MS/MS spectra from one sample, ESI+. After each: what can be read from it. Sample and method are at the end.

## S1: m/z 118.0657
76.934	7
77.007	7
81.036	7
85.945	8
91.055	54	C7H7+ (loss of HCN)
99.051	7
103.029	9
118.066	999	C8H8N+ precursor
Composition C8H8N+; not identified further. A better scan would help confirm this. tR 178 s.

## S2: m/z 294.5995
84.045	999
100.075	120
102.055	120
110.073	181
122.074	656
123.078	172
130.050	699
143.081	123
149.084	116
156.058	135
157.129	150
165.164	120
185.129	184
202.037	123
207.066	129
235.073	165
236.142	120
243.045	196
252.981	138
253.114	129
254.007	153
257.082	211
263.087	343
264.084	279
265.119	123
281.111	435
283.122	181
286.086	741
Fragments with one fitting formula: 84.045 C4H6NO+. tR 179 s.

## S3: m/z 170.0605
88.951	37
110.979	28
115.054	131	C9H7+ (loss of C2HNO)
116.049	23	C8H6N+ (loss of C3H2O)
127.980	31
142.066	187	C10H8N+ (loss of CO)
148.062	24
150.971	22
151.010	26
152.969	22
162.007	37
165.006	17
170.062	999	C11H8NO+ precursor
Best ion formula, uncertain: C11H8NO+. tR 173 s.
Possible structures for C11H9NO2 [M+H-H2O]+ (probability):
0.30 Indoleacrylic acid, O=C(O)C=Cc1c[nH]c2ccccc12
0.70 not listed

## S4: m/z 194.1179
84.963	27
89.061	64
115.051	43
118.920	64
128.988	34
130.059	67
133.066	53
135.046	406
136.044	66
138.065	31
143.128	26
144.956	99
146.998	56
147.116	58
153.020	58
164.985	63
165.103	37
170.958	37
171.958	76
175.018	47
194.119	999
Best ion formula, uncertain: C11H16NO2+. A better scan would help confirm this. tR 176 s.

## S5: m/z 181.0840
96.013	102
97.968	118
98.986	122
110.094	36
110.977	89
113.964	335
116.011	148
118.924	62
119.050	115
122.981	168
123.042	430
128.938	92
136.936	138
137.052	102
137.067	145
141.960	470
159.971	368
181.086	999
Reads as inorganic or metal-containing ion. A better scan would help confirm this. tR 181 s.

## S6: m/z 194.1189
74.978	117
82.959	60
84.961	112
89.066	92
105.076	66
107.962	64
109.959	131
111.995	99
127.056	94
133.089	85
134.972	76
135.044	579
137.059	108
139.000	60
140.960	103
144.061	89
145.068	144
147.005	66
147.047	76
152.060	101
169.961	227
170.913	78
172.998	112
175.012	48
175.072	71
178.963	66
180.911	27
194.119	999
Reads as inorganic or metal-containing ion. A better scan would help confirm this. tR 179 s.

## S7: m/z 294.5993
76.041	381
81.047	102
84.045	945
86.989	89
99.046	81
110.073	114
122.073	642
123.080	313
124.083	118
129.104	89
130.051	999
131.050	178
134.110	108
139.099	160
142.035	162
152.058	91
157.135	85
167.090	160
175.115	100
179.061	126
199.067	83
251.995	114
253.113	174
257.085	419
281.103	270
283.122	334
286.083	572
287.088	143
Fragments with one fitting formula: 84.045 C4H6NO+. tR 178 s.

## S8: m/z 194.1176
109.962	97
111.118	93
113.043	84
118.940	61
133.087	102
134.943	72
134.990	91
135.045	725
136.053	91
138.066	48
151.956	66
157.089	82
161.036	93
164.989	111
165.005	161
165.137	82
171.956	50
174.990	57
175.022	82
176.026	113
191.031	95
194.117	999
Likely formula C11H15NO2 ([M+H]+, ion C11H16NO2+). tR 175 s.

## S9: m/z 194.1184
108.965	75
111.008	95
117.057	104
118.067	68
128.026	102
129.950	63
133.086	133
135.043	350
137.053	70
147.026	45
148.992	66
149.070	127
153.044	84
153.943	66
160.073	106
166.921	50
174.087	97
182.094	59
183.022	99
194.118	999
Composition C11H16NO2+; not identified further. A better scan would help confirm this. tR 182 s.

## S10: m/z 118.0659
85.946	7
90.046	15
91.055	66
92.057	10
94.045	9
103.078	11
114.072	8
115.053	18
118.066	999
Neutral losses: HCN to 91.055. Fragments with one fitting formula: 91.055 C7H7+. tR 175 s.

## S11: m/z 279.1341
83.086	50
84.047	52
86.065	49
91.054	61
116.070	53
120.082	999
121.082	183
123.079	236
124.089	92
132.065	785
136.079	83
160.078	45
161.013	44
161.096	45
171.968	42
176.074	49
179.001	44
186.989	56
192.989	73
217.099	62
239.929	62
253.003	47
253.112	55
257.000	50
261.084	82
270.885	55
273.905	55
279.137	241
Tentatively NC(Cc1ccccc1)C(=O)N1CC(O)CC1C(=O)O or a related isomer (C14H18N2O4, [M+H]+). tR 180 s.

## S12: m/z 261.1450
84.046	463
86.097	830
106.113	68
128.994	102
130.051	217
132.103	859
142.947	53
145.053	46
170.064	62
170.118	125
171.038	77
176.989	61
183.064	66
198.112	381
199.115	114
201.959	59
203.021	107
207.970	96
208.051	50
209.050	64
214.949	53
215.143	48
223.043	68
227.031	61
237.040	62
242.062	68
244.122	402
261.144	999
Neutral losses: C5H7NO3 to 132.103. Fragments with one fitting formula: 132.103 C6H14NO2+, 130.051 C5H8NO3+, 86.097 C5H12N+. tR 183 s.

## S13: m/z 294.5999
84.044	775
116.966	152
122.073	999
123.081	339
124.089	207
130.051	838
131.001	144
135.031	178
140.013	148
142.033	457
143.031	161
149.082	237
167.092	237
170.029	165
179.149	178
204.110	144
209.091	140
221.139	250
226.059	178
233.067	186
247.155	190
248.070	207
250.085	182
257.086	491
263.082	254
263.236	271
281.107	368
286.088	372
Fragments with one fitting formula: 84.044 C4H6NO+. tR 176 s.

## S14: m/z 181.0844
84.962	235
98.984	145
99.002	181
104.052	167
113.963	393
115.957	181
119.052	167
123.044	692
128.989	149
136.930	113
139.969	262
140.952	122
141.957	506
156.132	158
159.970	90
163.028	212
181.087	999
Reads as inorganic or metal-containing ion. A better scan would help confirm this. tR 179 s.

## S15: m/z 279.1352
86.062	111
114.061	44
116.072	104	C5H10NO2+
120.082	999	C8H10N+
122.075	80
123.099	43
124.087	66
132.066	556	C5H10NO3+
133.071	68
136.077	128	C8H10NO+
149.023	68
198.910	40
236.986	55
261.105	45
277.114	49
279.136	519	C14H19N2O4+ precursor
Tentatively NC(Cc1ccccc1)C(=O)N1CC(O)CC1C(=O)O or a related isomer (C14H18N2O4, [M+H]+). A better scan would help confirm this. tR 182 s.
Possible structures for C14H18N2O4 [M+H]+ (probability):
0.65 NC(Cc1ccccc1)C(=O)N1CC(O)CC1C(=O)O
0.35 not listed

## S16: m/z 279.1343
83.050	54	C5H7O+
84.050	46
97.063	51
110.074	74
120.081	912	C8H10N+
121.086	66
122.074	57
123.082	115	C8H11O+
124.089	94
132.066	999	C5H10NO3+
132.958	45
133.070	51
155.072	52	C8H11O3+
163.034	66
171.073	52
172.974	51
177.073	45
177.994	63
180.908	64
190.979	49
193.018	51
208.993	78
211.959	57
235.106	48
247.061	74
253.100	46
260.114	48
277.078	58
[M+H]+ of C14H18N2O4; probably NC(Cc1ccccc1)C(=O)N1CC(O)CC1C(=O)O or a near isomer. Likely class: Carboxylic acids and derivatives. tR 179 s.
Possible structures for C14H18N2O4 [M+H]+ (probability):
0.70 NC(Cc1ccccc1)C(=O)N1CC(O)CC1C(=O)O
0.30 not listed

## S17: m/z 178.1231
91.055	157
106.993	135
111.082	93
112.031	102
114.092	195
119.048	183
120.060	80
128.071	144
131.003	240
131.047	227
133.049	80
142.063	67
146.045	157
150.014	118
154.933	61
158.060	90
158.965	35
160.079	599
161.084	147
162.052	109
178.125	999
Fragments with one fitting formula: 114.092 C6H12NO+, 91.055 C7H7+. tR 184 s.

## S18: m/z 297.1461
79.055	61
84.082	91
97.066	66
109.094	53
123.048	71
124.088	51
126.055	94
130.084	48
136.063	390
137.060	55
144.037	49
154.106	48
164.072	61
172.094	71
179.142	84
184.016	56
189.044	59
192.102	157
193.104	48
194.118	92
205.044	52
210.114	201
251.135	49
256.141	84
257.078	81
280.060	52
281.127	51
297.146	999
Best ion formula, uncertain: C14H21N2O5+. A better scan would help confirm this. tR 183 s.

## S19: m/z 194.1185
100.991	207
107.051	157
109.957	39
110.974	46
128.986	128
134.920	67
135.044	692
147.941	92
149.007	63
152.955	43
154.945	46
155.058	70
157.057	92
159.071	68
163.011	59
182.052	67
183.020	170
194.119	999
Composition C11H16NO2+; not identified further. A better scan would help confirm this. tR 174 s.

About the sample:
Organism or sample type: Mus musculus
Mass spectrometer: maXis 4G
Preparation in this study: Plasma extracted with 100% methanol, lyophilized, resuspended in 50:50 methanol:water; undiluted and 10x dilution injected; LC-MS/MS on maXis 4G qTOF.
Dose: undiluted
Setting: specific-pathogen-free
Extract: methanol
Material: peripheral blood plasma
Title: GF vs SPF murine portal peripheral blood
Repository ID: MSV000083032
